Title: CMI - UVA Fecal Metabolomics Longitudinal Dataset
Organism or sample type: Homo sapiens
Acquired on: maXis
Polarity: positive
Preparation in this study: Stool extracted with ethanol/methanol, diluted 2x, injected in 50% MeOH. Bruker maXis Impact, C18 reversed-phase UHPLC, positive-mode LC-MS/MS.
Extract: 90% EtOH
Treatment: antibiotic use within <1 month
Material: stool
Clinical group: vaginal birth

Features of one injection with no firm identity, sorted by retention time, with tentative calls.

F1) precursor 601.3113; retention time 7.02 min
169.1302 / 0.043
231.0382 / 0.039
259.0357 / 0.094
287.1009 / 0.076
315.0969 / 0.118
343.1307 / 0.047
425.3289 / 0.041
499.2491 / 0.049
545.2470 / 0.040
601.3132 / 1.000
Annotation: C28H51NaO10P+; most likely C28H51O10P as [M+Na]+. No structure assigned. This ion alone may not settle the call. (p = 0.75).
Peak formulas, by exact mass: m/z 231.0382 C7H13NaO5P+; m/z 287.1009 C11H21NaO5P+; m/z 315.0969 C12H21NaO6P+; m/z 343.1307 C16H24O6P+; m/z 545.2470 C24H43NaO10P+; m/z 601.3132 C28H51NaO10P+ precursor

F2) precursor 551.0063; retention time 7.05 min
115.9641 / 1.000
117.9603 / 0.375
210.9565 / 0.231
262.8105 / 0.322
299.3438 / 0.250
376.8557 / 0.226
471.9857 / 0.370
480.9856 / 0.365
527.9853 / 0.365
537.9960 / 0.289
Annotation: Likely inorganic or metal-containing ion. (p = 0.65)

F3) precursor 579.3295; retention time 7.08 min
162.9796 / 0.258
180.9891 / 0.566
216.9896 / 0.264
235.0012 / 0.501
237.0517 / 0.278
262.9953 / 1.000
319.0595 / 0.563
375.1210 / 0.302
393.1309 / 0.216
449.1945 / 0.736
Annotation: Ion formula probably C28H52O10P+. (p = 0.67).
Peak formulas, by exact mass: m/z 162.9796 C4H4O5P+; m/z 180.9891 C4H6O6P+; m/z 216.9896 C7H6O6P+; m/z 237.0517 C8H14O6P+; m/z 262.9953 C8H8O8P+; m/z 393.1309 C16H26O9P+; m/z 449.1945 C20H34O9P+

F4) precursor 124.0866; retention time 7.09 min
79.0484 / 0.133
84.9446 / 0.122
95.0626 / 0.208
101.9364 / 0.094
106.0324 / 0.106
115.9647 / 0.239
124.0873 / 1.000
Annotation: The ion is C6H10N3+. This scan alone may not settle the call.

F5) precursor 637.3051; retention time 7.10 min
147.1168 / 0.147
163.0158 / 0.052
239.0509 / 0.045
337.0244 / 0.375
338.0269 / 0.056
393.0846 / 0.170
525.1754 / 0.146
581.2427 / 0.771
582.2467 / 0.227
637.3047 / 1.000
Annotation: Ion formula probably C33H51O8P2+. (p = 0.58).
Peak formulas, by exact mass: m/z 147.1168 C11H15+; m/z 163.0158 C5H8O4P+; m/z 393.0846 C15H23O8P2+; m/z 581.2427 C29H43O8P2+; m/z 637.3047 C33H51O8P2+ precursor
Possible structures for C33H50O8P2 [M+H]+ (probability): CC(C)(C)c1ccc(OP2(=O)OCC3(CO2)COP(=O)(Oc2ccc(C(C)(C)C)cc2C(C)(C)C)OC3)c(C(C)(C)C)c1 0.47; none of these 0.53

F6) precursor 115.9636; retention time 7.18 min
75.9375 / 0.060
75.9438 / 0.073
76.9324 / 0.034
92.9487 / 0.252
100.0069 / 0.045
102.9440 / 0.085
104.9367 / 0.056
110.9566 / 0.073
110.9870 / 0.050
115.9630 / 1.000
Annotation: Likely inorganic or metal-containing ion. (p = 0.80)

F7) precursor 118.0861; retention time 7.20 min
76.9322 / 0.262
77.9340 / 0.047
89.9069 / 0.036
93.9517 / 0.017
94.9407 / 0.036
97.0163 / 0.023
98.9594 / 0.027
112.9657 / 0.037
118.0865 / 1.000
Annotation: Ion formula probably C5H12NO2+.

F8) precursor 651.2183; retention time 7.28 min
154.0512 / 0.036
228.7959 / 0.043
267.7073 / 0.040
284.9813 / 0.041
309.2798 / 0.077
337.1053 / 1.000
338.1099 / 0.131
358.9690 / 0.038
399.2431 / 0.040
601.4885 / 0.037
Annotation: Ion formula probably C36H36NaO10+. This scan alone may not settle the call. (p = 0.79)
